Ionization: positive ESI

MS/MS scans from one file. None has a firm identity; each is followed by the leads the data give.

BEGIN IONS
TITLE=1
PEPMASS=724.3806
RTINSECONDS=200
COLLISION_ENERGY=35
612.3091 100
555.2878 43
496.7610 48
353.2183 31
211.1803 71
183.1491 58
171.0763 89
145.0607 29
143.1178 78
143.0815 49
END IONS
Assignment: By mass alone: 171.0763 C7H11N2O3+, 145.0607 C5H9N2O3+, 143.1178 C7H15N2O+, 143.0815 C6H11N2O2+. No confident formula. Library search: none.

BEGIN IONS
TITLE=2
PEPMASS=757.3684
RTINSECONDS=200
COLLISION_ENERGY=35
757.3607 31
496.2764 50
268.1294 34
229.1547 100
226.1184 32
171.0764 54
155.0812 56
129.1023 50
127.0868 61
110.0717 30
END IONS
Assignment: By mass alone: 171.0764 C7H11N2O3+, 155.0812 C7H11N2O2+, 129.1023 C6H13N2O+, 127.0868 C6H11N2O+, 110.0717 C5H8N3+. Possible markers: 110.0717 (histidine immonium). No confident formula. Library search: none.

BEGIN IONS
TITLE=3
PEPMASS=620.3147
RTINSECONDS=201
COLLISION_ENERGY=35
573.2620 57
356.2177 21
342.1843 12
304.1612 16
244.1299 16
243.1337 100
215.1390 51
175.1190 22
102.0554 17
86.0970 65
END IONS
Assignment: By mass alone: 102.0554 C4H8NO2+, 86.0970 C5H12N+. Possible markers: 86.0970 (leucine or isoleucine immonium). No confident formula. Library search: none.

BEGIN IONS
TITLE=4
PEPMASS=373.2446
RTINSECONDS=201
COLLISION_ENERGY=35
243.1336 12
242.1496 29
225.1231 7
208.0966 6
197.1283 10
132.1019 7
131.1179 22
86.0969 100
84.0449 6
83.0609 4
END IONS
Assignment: [M+H]+ of C17H32N4O5; a weak lead is Gln-Leu-Ile, CCC(C)C(NC(=O)C(CC(C)C)NC(=O)C(N)CCC(N)=O)C(=O)O or something close to it. Class: Carboxylic acids and derivatives.
Peak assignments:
m/z 84.0449 C4H6NO+
m/z 86.0969 C5H12N+
m/z 131.1179 C6H15N2O+
m/z 132.1019 C6H14NO2+
m/z 197.1283 C10H17N2O2+
m/z 225.1231 C11H17N2O3+
m/z 242.1496 C11H20N3O3+
m/z 243.1336 C11H19N2O4+

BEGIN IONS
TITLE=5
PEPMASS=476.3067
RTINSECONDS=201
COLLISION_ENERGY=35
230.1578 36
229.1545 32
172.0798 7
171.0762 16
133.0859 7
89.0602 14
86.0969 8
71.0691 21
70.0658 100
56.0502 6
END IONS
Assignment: Tentative composition C20H46NO11+. This spectrum alone may not be enough to confirm it.
Peak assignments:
m/z 89.0602 C4H9O2+
m/z 133.0859 C6H13O3+

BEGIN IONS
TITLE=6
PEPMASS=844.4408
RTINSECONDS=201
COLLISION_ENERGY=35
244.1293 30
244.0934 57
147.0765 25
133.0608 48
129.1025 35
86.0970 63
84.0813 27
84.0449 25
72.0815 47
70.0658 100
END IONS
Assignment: By mass alone: 147.0765 C5H11N2O3+, 129.1025 C6H13N2O+, 84.0813 C5H10N+, 84.0449 C4H6NO+. Possible markers: 84.0813 (lysine or pipecolate immonium), 84.0449 (glutamate or glutamine fragment). No confident formula. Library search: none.

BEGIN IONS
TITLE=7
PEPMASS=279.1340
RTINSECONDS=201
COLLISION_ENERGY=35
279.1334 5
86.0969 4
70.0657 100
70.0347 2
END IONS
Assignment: Likely prolyltyrosine, O=C(O)C(Cc1ccc(O)cc1)NC(=O)C1CCCN1 or a close isomer (C14H18N2O4, [M+H]+).
Candidates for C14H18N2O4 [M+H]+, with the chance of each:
prolyltyrosine, O=C(O)C(Cc1ccc(O)cc1)NC(=O)C1CCCN1: 79%
not listed: 21%
Peak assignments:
m/z 70.0657 C4H8N+
m/z 279.1334 C14H19N2O4+ precursor

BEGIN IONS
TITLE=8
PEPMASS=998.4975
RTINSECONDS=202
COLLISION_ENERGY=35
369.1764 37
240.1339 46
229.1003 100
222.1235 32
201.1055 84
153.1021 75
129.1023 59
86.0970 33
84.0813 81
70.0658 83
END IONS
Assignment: By mass alone: 153.1021 C8H13N2O+, 129.1023 C6H13N2O+, 86.0970 C5H12N+, 84.0813 C5H10N+. Possible markers: 86.0970 (leucine or isoleucine immonium), 84.0813 (lysine or pipecolate immonium). No confident formula. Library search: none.

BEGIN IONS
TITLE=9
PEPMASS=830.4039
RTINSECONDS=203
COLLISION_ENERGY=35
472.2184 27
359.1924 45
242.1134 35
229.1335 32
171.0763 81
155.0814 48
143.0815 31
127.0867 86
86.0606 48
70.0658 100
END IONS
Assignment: By mass alone: 171.0763 C7H11N2O3+, 155.0814 C7H11N2O2+, 143.0815 C6H11N2O2+, 127.0867 C6H11N2O+, 86.0606 C4H8NO+. No confident formula. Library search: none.

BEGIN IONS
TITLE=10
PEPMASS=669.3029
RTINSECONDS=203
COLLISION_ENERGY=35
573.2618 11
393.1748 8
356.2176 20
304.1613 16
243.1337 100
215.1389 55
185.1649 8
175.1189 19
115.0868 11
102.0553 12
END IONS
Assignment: By mass alone: 115.0868 C5H11N2O+, 102.0553 C4H8NO2+. Tentative formulas, best first: C36H41N6O7+ (score 0.08, explains 93%). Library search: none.

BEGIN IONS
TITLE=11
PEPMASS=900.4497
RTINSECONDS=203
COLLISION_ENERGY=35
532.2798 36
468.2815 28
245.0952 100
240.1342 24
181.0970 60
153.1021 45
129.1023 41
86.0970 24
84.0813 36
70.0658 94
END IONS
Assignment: By mass alone: 153.1021 C8H13N2O+, 129.1023 C6H13N2O+, 86.0970 C5H12N+, 84.0813 C5H10N+. Possible markers: 86.0970 (leucine or isoleucine immonium), 84.0813 (lysine or pipecolate immonium). No confident formula. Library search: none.

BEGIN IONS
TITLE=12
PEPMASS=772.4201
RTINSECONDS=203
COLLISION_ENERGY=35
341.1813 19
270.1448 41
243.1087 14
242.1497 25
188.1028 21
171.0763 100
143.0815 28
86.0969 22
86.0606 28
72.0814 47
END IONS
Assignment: C33H58N9O12+; most likely C33H57N9O12 as [M+H]+. No structure assigned.
Peak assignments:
m/z 72.0814 C4H10N+
m/z 86.0606 C4H8NO+
m/z 86.0969 C5H12N+
m/z 143.0815 C6H11N2O2+
m/z 171.0763 C7H11N2O3+
m/z 188.1028 C7H14N3O3+
m/z 242.1497 C11H20N3O3+
m/z 270.1448 C12H20N3O4+
m/z 341.1813 C14H29O9+

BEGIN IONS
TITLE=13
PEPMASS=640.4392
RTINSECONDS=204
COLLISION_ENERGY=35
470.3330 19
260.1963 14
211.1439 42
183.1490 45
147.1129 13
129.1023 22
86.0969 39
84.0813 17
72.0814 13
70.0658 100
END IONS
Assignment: By mass alone: 147.1129 C6H15N2O2+, 129.1023 C6H13N2O+, 86.0969 C5H12N+, 84.0813 C5H10N+. Possible markers: 86.0969 (leucine or isoleucine immonium), 84.0813 (lysine or pipecolate immonium). No confident formula. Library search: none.

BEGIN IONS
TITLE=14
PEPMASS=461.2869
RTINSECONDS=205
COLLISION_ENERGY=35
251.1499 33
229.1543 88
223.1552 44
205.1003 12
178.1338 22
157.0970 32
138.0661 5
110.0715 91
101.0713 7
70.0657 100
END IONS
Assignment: By mass alone: 157.0970 C7H13N2O2+, 138.0661 C6H8N3O+, 110.0715 C5H8N3+, 101.0713 C4H9N2O+. Possible markers: 110.0715 (histidine immonium). No confident formula. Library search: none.

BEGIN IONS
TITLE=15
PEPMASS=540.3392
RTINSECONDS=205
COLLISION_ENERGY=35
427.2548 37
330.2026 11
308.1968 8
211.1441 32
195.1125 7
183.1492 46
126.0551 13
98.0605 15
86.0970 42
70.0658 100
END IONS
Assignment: [M+H]+ of C26H45N5O7; a weak lead is CCC(C)C(N)C(=O)N1CCCC1C(=O)N1CCCC1C(=O)NC(CC(C)C)C(=O)NC(C(=O)O)C(C)O or something close to it.
Candidates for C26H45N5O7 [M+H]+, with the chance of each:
CCC(C)C(N)C(=O)N1CCCC1C(=O)N1CCCC1C(=O)NC(CC(C)C)C(=O)NC(C(=O)O)C(C)O: 28%
CCC(C)C(N)C(=O)N1CCCC1C(=O)N1CCCC1C(=O)NC(C(=O)NC(C(=O)O)C(C)O)C(C)CC (in silico): 3%
CC(C)CC(N)C(=O)N1CCCC1C(=O)N1CCCC1C(=O)NC(CC(C)C)C(=O)NC(C(=O)O)C(C)O (in silico): 3%
not listed: 66%
Peak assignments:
m/z 70.0658 C4H8N+
m/z 86.0970 C5H12N+
m/z 98.0605 C5H8NO+
m/z 126.0551 C6H8NO2+
m/z 183.1492 C10H19N2O+
m/z 195.1125 C10H15N2O2+
m/z 211.1441 C11H19N2O2+
m/z 308.1968 C16H26N3O3+
m/z 330.2026 C15H28N3O5+
m/z 427.2548 C20H35N4O6+

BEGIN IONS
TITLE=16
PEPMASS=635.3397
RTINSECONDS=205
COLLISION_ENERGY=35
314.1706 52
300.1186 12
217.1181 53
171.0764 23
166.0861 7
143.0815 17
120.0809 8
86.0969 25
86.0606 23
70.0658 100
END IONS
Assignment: C30H47N6O9+; most likely C30H46N6O9 as [M+H]+. No structure assigned.
Candidates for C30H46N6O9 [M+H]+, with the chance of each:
CC(C)CC(NC(=O)C1CCCN1C(=O)C1CCC(=O)N1)C(=O)N1CCCC1C(=O)N1CCCC1C(=O)NC(C(=O)O)C(C)O (in silico): 12%
not listed: 88%
Peak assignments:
m/z 70.0658 C4H8N+
m/z 86.0606 C4H8NO+
m/z 86.0969 C5H12N+
m/z 120.0809 C8H10N+
m/z 143.0815 C6H11N2O2+
m/z 166.0861 C9H12NO2+
m/z 171.0764 C7H11N2O3+
m/z 217.1181 C9H17N2O4+
m/z 300.1186 C12H18N3O6+
m/z 314.1706 C14H24N3O5+

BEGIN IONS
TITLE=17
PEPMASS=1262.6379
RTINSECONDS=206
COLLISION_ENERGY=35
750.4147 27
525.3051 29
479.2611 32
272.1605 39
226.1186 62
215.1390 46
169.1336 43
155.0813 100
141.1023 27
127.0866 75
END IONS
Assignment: By mass alone: 169.1336 C9H17N2O+, 155.0813 C7H11N2O2+, 141.1023 C7H13N2O+, 127.0866 C6H11N2O+. No confident formula. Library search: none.

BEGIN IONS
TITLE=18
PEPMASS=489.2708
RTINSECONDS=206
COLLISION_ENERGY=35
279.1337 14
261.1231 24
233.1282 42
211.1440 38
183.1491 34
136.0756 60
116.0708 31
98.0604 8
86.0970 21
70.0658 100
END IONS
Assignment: [M+H]+ of C25H36N4O6; a weak lead is CC(C)CC(N)C(=O)N1CCCC1C(=O)NC(Cc1ccc(O)cc1)C(=O)N1CCCC1C(=O)O or something close to it. Class: Polypeptides.
Candidates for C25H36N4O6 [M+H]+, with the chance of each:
CC(C)CC(N)C(=O)N1CCCC1C(=O)NC(Cc1ccc(O)cc1)C(=O)N1CCCC1C(=O)O: 67%
CCC(C)C(N)C(=O)N1CCCC1C(=O)NC(Cc1ccc(O)cc1)C(=O)N1CCCC1C(=O)O (in silico): 4%
not listed: 29%
Peak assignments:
m/z 70.0658 C4H8N+
m/z 86.0970 C5H12N+
m/z 98.0604 C5H8NO+
m/z 116.0708 C5H10NO2+
m/z 136.0756 C8H10NO+
m/z 183.1491 C10H19N2O+
m/z 211.1440 C11H19N2O2+
m/z 233.1282 C13H17N2O2+
m/z 261.1231 C14H17N2O3+
m/z 279.1337 C14H19N2O4+

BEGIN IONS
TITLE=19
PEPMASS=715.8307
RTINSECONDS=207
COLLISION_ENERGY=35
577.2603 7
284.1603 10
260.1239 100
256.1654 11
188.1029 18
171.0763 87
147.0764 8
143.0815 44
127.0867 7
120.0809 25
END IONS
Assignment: By mass alone: 171.0763 C7H11N2O3+, 147.0764 C5H11N2O3+, 143.0815 C6H11N2O2+, 127.0867 C6H11N2O+, 120.0809 C8H10N+. Possible markers: 120.0809 (phenylalanine immonium). No confident formula. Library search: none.

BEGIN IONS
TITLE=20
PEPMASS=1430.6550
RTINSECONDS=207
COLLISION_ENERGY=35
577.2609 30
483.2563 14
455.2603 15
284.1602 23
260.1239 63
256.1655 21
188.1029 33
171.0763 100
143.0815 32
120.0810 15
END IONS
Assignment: By mass alone: 171.0763 C7H11N2O3+, 143.0815 C6H11N2O2+, 120.0810 C8H10N+. No confident formula. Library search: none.

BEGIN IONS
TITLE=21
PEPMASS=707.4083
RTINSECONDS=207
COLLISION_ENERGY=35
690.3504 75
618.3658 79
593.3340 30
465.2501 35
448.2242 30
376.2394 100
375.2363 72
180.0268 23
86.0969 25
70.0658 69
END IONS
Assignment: By mass alone: 86.0969 C5H12N+. Possible markers: 86.0969 (leucine or isoleucine immonium). No confident formula. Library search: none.

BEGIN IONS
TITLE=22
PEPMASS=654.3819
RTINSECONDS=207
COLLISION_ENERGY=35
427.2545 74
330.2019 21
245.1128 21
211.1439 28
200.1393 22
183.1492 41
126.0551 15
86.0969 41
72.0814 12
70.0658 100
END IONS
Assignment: [M+H]+ of C30H51N7O9; a weak lead is CCC(C)C(NC(=O)C(N)CC(N)=O)C(=O)N1CCCC1C(=O)N1CCCC1C(=O)NC(CC(C)C)C(=O)NC(C(=O)O)C(C)O or something close to it.
Candidates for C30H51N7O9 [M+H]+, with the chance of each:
CCC(C)C(NC(=O)C(N)CC(N)=O)C(=O)N1CCCC1C(=O)N1CCCC1C(=O)NC(CC(C)C)C(=O)NC(C(=O)O)C(C)O: 51%
CC(C)CC(NC(=O)C1CCCN1C(=O)C1CCCN1C(=O)C(CC(C)C)NC(=O)C(N)CC(N)=O)C(=O)NC(C(=O)O)C(C)O: 6%
CCC(C)C(NC(=O)C1CCCN1C(=O)C1CCCN1C(=O)C(NC(=O)C(N)CC(N)=O)C(C)CC)C(=O)NC(C(=O)O)C(C)O (in silico): 3%
not listed: 40%
Peak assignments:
m/z 70.0658 C4H8N+
m/z 72.0814 C4H10N+
m/z 86.0969 C5H12N+
m/z 126.0551 C6H8NO2+
m/z 183.1492 C10H19N2O+
m/z 200.1393 C9H18N3O2+
m/z 211.1439 C11H19N2O2+
m/z 245.1128 C10H17N2O5+
m/z 330.2019 C15H28N3O5+

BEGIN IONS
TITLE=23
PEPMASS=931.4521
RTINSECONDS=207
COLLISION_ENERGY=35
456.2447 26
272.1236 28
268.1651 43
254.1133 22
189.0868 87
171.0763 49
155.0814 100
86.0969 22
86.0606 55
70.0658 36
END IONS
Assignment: By mass alone: 171.0763 C7H11N2O3+, 155.0814 C7H11N2O2+, 86.0969 C5H12N+, 86.0606 C4H8NO+. Possible markers: 86.0969 (leucine or isoleucine immonium). No confident formula. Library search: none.

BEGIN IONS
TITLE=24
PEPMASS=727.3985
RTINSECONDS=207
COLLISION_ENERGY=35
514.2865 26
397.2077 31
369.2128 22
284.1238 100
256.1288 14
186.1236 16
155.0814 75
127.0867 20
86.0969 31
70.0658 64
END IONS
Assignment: Tentative composition C32H55N8O11+.
Peak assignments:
m/z 70.0658 C4H8N+
m/z 86.0969 C5H12N+
m/z 127.0867 C6H11N2O+
m/z 155.0814 C7H11N2O2+
m/z 186.1236 C8H16N3O2+
m/z 256.1288 C11H18N3O4+
m/z 284.1238 C12H18N3O5+

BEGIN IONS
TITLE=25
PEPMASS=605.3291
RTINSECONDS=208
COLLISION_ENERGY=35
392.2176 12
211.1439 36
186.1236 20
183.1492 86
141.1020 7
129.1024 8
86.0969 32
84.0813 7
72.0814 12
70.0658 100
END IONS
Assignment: By mass alone: 141.1020 C7H13N2O+, 129.1024 C6H13N2O+, 86.0969 C5H12N+, 84.0813 C5H10N+. Possible markers: 86.0969 (leucine or isoleucine immonium). No confident formula. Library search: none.

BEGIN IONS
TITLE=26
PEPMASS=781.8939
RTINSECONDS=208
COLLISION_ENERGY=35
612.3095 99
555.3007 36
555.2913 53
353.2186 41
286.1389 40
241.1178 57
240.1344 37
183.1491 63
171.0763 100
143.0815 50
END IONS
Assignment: By mass alone: 171.0763 C7H11N2O3+, 143.0815 C6H11N2O2+. No confident formula. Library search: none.

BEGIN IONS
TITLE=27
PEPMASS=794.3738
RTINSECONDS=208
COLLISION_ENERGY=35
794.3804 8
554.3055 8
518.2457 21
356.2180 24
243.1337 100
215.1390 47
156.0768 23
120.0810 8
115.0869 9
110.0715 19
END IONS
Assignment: By mass alone: 156.0768 C6H10N3O2+, 120.0810 C8H10N+, 115.0869 C5H11N2O+, 110.0715 C5H8N3+. Possible markers: 110.0715 (histidine immonium). No confident formula. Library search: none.

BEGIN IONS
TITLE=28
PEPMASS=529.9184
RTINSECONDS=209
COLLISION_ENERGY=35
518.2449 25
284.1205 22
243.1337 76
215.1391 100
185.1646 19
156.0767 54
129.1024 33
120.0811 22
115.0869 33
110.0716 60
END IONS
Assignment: By mass alone: 156.0767 C6H10N3O2+, 129.1024 C6H13N2O+, 120.0811 C8H10N+, 115.0869 C5H11N2O+, 110.0716 C5H8N3+. Possible markers: 120.0811 (phenylalanine immonium), 110.0716 (histidine immonium). No confident formula. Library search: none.

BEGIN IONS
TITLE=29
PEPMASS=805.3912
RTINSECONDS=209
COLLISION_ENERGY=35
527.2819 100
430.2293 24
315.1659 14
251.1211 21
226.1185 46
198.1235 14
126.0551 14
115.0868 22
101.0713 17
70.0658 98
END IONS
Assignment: C37H57N8O10S+; most likely C37H56N8O10S as [M+H]+. No structure assigned.
Candidates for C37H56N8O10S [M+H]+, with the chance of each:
CSCCC(N)C(=O)NC(Cc1ccccc1)C(=O)N1CCCC1C(=O)N1CCCC1C(=O)NC(CCC(N)=O)C(=O)NC(CO)C(=O)NC(C(=O)O)C(C)C (in silico): 10%
not listed: 90%
Peak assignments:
m/z 70.0658 C4H8N+
m/z 101.0713 C4H9N2O+
m/z 115.0868 C5H11N2O+
m/z 126.0551 C6H8NO2+
m/z 198.1235 C9H16N3O2+
m/z 226.1185 C10H16N3O3+

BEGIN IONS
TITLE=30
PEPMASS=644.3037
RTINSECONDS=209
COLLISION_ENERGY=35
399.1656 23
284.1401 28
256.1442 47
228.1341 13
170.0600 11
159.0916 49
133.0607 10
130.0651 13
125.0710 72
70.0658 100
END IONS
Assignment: C30H42N7O9+; most likely C30H41N7O9 as [M+H]+. No structure assigned.
Candidates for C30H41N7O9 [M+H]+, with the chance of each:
CC(C)C(NC(=O)C(CCC(N)=O)NC(=O)C(CC(=O)O)NC(=O)C(Cc1c[nH]c2ccccc12)NC(=O)C1CCCN1)C(=O)O (in silico): 19%
not listed: 81%
Peak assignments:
m/z 70.0658 C4H8N+
m/z 125.0710 C6H9N2O+
m/z 130.0651 C9H8N+
m/z 133.0607 C4H9N2O3+
m/z 159.0916 C10H11N2+
m/z 170.0600 C11H8NO+
m/z 228.1341 C10H18N3O3+
m/z 256.1442 C15H18N3O+
m/z 284.1401 C16H18N3O2+
m/z 399.1656 C19H27O9+
